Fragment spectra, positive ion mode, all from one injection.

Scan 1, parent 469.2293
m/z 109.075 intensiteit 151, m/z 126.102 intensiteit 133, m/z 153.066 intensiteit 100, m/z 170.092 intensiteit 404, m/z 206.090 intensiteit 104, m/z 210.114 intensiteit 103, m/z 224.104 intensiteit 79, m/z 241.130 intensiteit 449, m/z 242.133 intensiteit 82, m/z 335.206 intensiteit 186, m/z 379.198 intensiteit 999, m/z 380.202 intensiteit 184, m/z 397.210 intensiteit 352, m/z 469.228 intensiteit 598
Fragments with one fitting formula: 126.102 C6H12N3+, 109.075 C6H9N2+. Formula: undetermined. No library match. tR 3.5 min.

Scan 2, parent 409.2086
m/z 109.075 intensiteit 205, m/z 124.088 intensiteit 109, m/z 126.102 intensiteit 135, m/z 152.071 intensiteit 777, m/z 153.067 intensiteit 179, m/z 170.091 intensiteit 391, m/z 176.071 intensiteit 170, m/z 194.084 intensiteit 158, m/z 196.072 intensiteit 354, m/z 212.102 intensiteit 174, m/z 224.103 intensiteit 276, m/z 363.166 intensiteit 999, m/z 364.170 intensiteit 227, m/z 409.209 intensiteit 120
Precursor loses C2H6O to 363.166. Fragments with one fitting formula: 170.091 C7H12N3O2+, 152.071 C8H10NO2+, 126.102 C6H12N3+, 109.075 C6H9N2+. Candidate ion formulas, none certain: C19H29N4O6+ (84% of fragment height). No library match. tR 3.2 min.

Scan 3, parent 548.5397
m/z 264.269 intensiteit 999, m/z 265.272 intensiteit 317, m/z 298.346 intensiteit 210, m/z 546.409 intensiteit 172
Probably Cer 36:1;O2, C36H71NO3, as [M+H-H2O]+. (p = 0.77). tR 12.1 min.
Annotated peaks: 264.269 = C18H34N+; 298.346 = C20H44N+

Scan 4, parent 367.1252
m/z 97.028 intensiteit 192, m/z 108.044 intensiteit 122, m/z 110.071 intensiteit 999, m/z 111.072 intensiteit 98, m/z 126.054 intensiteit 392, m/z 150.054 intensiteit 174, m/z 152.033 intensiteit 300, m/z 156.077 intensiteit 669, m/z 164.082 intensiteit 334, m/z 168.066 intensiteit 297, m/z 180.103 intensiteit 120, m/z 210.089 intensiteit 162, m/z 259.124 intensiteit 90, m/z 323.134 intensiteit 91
Best ion formula, uncertain: C15H19N4O7+. (p = 0.54). tR 0.5 min.
Annotated peaks: 97.028 = C5H5O2+; 108.044 = C6H6NO+; 110.071 = C5H8N3+; 126.054 = C6H8NO2+; 150.054 = C8H8NO2+; 156.077 = C6H10N3O2+; 164.082 = C8H10N3O+; 323.134 = C14H19N4O5+

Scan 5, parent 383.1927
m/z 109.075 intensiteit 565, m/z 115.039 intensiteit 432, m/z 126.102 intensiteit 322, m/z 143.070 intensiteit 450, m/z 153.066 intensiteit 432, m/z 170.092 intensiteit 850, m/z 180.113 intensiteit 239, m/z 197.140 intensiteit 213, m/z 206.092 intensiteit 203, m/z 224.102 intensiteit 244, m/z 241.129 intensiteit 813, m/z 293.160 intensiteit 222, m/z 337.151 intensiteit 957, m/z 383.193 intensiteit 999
C17H27N4O6+; most likely C17H26N4O6 as [M+H]+. No structure assigned. Likely class: Peptidomimetics. (p = 0.99). tR 1.2 min.
Chance of each structure for C17H26N4O6 [M+H]+: CCOC(=O)CCCC(=O)NCCC(=O)NC(Cc1cncn1C)C(=O)O (in silico) (0.19); none of these (0.81)
Annotated peaks: 109.075 = C6H9N2+; 115.039 = C5H7O3+; 126.102 = C6H12N3+; 143.070 = C7H11O3+; 153.066 = C7H9N2O2+; 170.092 = C7H12N3O2+; 180.113 = C9H14N3O+; 197.140 = C9H17N4O+; 206.092 = C10H12N3O2+; 224.102 = C10H14N3O3+; 241.129 = C10H17N4O3+; 293.160 = C14H21N4O3+; 383.193 = C17H27N4O6+ (precursor)

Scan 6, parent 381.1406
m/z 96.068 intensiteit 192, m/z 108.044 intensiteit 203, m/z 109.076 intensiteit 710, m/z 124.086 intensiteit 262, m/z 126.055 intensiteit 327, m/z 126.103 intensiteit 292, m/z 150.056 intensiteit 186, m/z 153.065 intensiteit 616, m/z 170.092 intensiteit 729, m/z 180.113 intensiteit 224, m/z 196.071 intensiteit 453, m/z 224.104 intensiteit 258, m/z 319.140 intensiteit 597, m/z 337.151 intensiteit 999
Precursor loses CO2 to 337.151. Fragments with one fitting formula: 126.055 C6H8NO2+, 124.086 C6H10N3+, 109.076 C6H9N2+, 108.044 C6H6NO+. Candidate ion formulas, none certain: C16H21N4O7+ (89% of fragment height). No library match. tR 0.5 min.

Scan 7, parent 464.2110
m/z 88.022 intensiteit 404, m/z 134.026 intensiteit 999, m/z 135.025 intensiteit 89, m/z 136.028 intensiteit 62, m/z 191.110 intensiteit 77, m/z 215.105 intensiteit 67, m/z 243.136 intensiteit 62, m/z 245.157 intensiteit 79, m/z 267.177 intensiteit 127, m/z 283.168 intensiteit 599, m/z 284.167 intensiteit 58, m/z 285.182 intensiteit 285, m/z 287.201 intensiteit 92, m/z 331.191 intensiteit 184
Formula: undetermined. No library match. tR 5.1 min.

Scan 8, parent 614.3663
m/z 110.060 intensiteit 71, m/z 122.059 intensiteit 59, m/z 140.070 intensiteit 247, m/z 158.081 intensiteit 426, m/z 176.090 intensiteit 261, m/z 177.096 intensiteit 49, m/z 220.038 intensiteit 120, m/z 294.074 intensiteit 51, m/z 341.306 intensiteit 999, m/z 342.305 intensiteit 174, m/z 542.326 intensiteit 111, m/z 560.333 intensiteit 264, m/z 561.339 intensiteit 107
Precursor loses 3 H2O to 560.333. Fragments with one fitting formula: 158.081 C7H12NO3+, 140.070 C7H10NO2+. Formula: undetermined. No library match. tR 7.5 min.

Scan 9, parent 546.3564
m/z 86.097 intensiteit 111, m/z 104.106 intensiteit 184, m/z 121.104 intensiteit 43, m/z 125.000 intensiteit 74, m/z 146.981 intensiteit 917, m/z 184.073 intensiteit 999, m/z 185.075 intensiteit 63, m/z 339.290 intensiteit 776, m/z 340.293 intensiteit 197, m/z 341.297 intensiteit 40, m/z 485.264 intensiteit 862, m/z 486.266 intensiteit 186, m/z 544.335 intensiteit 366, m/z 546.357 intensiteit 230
C28H53NO7P+; most likely C28H52NO7P as [M+H]+. No structure assigned. tR 7.1 min.

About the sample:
Source given for the study: food metagenome
MS platform: maXis
Sample metadata: material: turkey; extract: ethanol; method: C18 reversed-phase UHPLC, maXis Impact, positive mode
Title: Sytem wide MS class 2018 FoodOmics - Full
